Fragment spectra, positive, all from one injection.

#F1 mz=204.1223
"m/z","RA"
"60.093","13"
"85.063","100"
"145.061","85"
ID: Ion formula probably C9H18NO4+. This scan alone may not settle the call. Some main peaks are unassigned, so the spectrum may be mixed. RT = 134 s

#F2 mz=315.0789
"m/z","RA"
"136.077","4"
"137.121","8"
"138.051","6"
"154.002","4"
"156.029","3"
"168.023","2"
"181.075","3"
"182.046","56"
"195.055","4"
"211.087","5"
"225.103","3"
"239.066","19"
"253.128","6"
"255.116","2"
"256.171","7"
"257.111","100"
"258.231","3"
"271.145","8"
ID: Ion formula probably C10H16N2NaO8+. This scan alone may not settle the call. Some main peaks are unassigned, so the spectrum may be mixed. RT = 135 s

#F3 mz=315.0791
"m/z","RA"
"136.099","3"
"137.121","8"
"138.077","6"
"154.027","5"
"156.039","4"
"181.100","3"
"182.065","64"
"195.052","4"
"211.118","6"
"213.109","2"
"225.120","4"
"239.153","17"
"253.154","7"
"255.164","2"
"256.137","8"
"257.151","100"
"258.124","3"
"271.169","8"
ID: Composition C10H16N2NaO8+; not identified further. This scan alone may not settle the call. Some main peaks are unassigned, so the spectrum may be mixed. RT = 136 s

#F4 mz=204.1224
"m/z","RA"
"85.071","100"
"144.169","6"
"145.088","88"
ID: Composition C9H18NO4+; not identified further. This scan alone may not settle the call. Some main peaks are unassigned, so the spectrum may be mixed. RT = 136 s

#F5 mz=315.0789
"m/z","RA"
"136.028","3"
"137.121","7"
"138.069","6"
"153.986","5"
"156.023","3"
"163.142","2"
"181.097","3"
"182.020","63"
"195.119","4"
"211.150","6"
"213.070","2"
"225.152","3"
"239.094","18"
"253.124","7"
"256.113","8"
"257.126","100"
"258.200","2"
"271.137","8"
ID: Ion formula probably C10H16N2NaO8+. This scan alone may not settle the call. Some main peaks are unassigned, so the spectrum may be mixed. RT = 137 s

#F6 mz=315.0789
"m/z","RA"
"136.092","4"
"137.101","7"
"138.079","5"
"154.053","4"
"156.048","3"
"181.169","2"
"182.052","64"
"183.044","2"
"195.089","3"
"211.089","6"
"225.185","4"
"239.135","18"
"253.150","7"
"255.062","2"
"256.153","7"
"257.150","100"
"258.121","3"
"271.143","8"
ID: Ion formula probably C10H16N2NaO8+. This scan alone may not settle the call. Some main peaks are unassigned, so the spectrum may be mixed. RT = 137 s

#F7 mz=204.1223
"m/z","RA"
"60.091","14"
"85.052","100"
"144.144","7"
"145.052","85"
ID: Tentatively Acetylcarnitine, CC(=O)OC(CC(=O)O)C[N+](C)(C)C or a related isomer (C9H18NO4, [M]+). This scan alone may not settle the call. RT = 138 s.
Ranked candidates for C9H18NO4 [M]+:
  Acetylcarnitine, CC(=O)OC(CC(=O)O)C[N+](C)(C)C: 0.41
  not listed: 0.59

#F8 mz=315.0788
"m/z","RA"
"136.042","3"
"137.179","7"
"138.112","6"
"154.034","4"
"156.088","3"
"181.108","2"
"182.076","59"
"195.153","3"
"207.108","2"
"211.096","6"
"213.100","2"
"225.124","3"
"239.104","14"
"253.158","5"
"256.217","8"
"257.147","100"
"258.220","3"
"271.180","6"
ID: Ion formula probably C10H16N2NaO8+. This scan alone may not settle the call. Some main peaks are unassigned, so the spectrum may be mixed. RT = 138 s

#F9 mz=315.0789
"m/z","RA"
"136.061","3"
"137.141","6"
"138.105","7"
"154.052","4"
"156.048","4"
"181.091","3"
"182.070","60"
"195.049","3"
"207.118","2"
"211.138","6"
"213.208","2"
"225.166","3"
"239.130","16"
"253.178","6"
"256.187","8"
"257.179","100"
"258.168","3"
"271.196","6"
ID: Ion formula probably C10H16N2NaO8+. This scan alone may not settle the call. Some main peaks are unassigned, so the spectrum may be mixed. RT = 139 s

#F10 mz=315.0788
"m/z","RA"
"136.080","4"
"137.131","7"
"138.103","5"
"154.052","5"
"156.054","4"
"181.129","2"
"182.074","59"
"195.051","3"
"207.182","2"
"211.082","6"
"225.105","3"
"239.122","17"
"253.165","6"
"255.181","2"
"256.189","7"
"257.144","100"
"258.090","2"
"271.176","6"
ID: Ion formula probably C10H16N2NaO8+. This scan alone may not settle the call. Some main peaks are unassigned, so the spectrum may be mixed. RT = 140 s

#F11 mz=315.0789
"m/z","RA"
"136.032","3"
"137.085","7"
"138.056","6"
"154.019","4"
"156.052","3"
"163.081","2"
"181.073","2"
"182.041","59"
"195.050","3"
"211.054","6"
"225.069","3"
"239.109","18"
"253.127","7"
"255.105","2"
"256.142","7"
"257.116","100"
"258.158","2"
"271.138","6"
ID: Ion formula probably C10H16N2NaO8+. This scan alone may not settle the call. Some main peaks are unassigned, so the spectrum may be mixed. RT = 141 s

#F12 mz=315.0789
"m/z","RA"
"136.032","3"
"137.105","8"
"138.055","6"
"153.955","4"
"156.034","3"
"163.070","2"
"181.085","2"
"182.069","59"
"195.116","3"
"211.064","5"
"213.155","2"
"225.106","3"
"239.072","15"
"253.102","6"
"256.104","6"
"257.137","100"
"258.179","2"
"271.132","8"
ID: Ion formula probably C10H16N2NaO8+. This scan alone may not settle the call. Some main peaks are unassigned, so the spectrum may be mixed. RT = 142 s

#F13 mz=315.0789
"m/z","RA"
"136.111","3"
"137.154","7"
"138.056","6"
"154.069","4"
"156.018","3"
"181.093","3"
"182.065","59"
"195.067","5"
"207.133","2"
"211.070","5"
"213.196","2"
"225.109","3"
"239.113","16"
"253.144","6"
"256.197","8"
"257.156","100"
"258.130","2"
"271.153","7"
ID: Composition C10H16N2NaO8+; not identified further. This scan alone may not settle the call. Some main peaks are unassigned, so the spectrum may be mixed. RT = 142 s

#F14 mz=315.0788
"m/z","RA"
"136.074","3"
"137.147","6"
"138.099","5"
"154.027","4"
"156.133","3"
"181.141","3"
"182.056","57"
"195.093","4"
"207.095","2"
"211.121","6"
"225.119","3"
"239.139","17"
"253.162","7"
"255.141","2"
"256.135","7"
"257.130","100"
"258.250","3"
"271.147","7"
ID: Ion formula probably C10H16N2NaO8+. This scan alone may not settle the call. Some main peaks are unassigned, so the spectrum may be mixed. RT = 143 s

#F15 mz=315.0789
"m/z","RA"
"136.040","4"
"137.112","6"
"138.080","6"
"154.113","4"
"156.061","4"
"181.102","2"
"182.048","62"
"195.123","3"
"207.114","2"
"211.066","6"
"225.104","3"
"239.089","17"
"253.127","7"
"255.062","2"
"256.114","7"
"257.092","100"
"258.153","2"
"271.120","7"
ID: Ion formula probably C10H16N2NaO8+. This scan alone may not settle the call. Some main peaks are unassigned, so the spectrum may be mixed. RT = 144 s

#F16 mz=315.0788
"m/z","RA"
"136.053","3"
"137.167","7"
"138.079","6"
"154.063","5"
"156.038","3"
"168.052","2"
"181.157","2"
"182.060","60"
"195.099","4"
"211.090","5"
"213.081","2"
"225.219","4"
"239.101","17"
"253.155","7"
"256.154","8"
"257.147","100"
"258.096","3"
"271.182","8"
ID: Ion formula probably C10H16N2NaO8+. This scan alone may not settle the call. Some main peaks are unassigned, so the spectrum may be mixed. RT = 145 s

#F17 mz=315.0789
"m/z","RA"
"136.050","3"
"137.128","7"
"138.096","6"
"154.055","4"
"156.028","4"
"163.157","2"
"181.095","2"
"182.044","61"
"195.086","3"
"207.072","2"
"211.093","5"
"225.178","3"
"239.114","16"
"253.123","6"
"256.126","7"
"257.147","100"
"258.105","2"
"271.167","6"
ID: Ion formula probably C10H16N2NaO8+. This scan alone may not settle the call. Some main peaks are unassigned, so the spectrum may be mixed. RT = 146 s

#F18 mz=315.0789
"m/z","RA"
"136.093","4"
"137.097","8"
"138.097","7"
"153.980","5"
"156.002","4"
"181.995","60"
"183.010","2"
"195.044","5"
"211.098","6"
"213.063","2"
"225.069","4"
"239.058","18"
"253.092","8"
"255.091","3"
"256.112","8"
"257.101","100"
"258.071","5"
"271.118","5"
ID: Ion formula probably C10H16N2NaO8+. This scan alone may not settle the call. Some main peaks are unassigned, so the spectrum may be mixed. RT = 147 s

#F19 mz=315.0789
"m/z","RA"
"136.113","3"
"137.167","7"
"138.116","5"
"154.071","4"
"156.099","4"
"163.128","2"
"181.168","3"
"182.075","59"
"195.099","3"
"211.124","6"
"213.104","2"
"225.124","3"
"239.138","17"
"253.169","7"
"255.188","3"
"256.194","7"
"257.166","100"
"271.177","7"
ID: Ion formula probably C10H16N2NaO8+. This scan alone may not settle the call. Some main peaks are unassigned, so the spectrum may be mixed. RT = 148 s

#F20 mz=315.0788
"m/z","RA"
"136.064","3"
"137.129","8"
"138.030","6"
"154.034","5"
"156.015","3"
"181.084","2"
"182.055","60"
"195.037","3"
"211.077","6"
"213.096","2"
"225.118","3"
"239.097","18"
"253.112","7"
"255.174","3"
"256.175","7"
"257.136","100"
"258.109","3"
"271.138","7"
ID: Ion formula probably C10H16N2NaO8+. This scan alone may not settle the call. Some main peaks are unassigned, so the spectrum may be mixed. RT = 148 s

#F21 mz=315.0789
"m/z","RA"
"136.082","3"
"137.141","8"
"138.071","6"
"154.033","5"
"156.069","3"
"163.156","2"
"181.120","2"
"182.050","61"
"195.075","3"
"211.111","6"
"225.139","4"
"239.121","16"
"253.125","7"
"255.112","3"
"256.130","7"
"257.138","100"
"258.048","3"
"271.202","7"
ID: Ion formula probably C10H16N2NaO8+. This scan alone may not settle the call. Some main peaks are unassigned, so the spectrum may be mixed. RT = 150 s

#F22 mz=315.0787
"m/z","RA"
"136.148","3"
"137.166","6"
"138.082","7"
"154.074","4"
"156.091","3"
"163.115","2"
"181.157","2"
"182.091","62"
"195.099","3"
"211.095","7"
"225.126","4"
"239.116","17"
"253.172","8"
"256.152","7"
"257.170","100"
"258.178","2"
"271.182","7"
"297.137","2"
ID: Ion formula probably C10H16N2NaO8+. This scan alone may not settle the call. Some main peaks are unassigned, so the spectrum may be mixed. RT = 151 s

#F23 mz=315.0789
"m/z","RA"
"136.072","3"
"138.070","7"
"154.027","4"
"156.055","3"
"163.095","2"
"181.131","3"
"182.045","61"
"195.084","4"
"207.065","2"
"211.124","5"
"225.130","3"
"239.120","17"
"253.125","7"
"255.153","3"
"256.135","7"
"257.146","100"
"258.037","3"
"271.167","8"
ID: Ion formula probably C10H16N2NaO8+. This scan alone may not settle the call. Some main peaks are unassigned, so the spectrum may be mixed. RT = 152 s

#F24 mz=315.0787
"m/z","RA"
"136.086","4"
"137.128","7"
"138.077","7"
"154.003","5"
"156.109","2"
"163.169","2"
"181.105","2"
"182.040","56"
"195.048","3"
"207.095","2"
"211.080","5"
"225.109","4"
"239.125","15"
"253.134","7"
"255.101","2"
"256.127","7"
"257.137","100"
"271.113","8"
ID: Ion formula probably C10H16N2NaO8+. This scan alone may not settle the call. Some main peaks are unassigned, so the spectrum may be mixed. RT = 153 s

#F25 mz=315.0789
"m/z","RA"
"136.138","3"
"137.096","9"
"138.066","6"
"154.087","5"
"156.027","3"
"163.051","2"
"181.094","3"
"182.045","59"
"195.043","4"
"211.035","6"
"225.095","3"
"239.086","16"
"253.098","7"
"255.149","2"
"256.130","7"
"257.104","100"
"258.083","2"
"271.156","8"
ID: Ion formula probably C10H16N2NaO8+. This scan alone may not settle the call. Some main peaks are unassigned, so the spectrum may be mixed. RT = 153 s

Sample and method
Organism or sample type: Homo sapiens
Acquired on: LTQ Orbitrap Velos (Thermo Scientific)
Material: maternal plasma
Study: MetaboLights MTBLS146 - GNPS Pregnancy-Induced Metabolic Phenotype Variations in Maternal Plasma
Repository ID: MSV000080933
